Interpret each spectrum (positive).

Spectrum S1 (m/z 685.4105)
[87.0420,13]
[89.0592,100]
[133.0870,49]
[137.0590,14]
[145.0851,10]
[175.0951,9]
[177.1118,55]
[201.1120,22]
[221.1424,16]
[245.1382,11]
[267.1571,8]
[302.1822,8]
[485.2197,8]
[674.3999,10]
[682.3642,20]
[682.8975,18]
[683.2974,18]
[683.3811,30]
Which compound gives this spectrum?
By mass alone: 89.0592 C4H9O2+. Retention 208 s.

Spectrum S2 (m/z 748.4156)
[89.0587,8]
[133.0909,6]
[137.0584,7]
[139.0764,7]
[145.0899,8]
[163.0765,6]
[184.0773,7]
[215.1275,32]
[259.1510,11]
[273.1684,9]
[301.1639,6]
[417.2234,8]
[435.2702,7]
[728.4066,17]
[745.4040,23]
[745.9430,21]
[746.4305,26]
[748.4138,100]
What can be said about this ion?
Precursor loses HF to 728.4066. By mass alone: 89.0587 C4H9O2+. Retention 246 s.

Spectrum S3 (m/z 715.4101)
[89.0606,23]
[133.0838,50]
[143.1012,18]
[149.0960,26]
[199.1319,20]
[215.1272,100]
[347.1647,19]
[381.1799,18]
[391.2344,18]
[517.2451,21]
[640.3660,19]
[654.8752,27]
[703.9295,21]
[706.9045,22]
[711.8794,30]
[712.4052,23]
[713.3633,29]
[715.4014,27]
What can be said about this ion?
By mass alone: 149.0960 C10H13O+. Retention 245 s.

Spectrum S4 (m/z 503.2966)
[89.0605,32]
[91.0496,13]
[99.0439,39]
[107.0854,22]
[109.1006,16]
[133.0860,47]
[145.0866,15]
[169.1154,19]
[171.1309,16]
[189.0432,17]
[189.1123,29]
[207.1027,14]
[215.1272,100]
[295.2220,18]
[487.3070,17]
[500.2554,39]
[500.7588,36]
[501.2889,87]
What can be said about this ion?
By mass alone: 133.0860 C6H13O3+, 109.1006 C8H13+, 107.0854 C8H11+, 99.0439 C5H7O2+. Retention 272 s.

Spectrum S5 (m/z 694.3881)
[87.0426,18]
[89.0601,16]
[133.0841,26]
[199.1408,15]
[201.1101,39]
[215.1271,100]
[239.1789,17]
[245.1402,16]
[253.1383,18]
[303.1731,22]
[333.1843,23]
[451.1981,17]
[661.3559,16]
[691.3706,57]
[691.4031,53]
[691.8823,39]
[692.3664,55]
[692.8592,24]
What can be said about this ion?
By mass alone: 89.0601 C4H9O2+. Retention 270 s.

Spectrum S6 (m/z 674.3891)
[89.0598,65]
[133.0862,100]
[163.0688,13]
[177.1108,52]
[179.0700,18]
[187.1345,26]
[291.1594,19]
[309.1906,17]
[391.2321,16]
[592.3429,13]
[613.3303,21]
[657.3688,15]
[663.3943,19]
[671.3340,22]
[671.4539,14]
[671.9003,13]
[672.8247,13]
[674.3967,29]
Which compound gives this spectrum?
By mass alone: 133.0862 C6H13O3+, 89.0598 C4H9O2+. Retention 207 s.

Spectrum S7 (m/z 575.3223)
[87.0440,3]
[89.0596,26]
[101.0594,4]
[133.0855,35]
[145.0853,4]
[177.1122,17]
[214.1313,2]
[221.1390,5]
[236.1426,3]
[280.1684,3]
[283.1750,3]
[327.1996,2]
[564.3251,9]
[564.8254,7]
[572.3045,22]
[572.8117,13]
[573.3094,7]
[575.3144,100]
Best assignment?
By mass alone: 145.0853 C7H13O3+, 133.0855 C6H13O3+, 101.0594 C5H9O2+, 89.0596 C4H9O2+, 87.0440 C4H7O2+. Retention 197 s.

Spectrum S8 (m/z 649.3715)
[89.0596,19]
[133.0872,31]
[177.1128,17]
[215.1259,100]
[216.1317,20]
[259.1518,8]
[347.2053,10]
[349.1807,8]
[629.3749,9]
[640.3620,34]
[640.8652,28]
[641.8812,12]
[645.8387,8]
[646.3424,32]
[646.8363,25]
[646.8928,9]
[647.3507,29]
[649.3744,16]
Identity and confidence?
By mass alone: 89.0596 C4H9O2+. Retention 242 s.
